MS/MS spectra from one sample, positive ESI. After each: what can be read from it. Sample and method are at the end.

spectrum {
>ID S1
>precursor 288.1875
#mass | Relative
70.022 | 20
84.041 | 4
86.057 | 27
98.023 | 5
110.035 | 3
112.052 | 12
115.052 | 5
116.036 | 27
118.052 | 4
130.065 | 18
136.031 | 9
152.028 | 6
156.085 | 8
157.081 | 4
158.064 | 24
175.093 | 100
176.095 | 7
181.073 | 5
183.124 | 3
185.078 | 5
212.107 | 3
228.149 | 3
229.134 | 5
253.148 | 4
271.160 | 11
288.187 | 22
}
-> Neutral losses: NH3 to 271.160. Retention 18 s.

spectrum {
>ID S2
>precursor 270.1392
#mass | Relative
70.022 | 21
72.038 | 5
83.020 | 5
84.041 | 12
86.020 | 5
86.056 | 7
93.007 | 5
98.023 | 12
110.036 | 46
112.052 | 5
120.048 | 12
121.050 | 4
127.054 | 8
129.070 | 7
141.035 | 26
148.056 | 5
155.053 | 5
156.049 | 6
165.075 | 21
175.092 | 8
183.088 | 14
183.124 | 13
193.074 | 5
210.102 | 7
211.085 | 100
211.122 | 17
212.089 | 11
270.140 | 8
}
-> Not annotated. Retention 22 s.

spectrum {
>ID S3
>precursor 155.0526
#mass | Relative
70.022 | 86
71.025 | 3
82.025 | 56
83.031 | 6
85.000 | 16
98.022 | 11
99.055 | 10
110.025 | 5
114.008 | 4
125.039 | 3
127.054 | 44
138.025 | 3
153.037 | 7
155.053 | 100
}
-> Not annotated. Retention 24 s.

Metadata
Organism: Paenibacillus
MS platform: impact HD
Material: bacterial culture extract
Medium: Nutrient Broth
Time: 96 h
Title: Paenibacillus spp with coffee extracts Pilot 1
Tags: Paenibacillus, Coffee
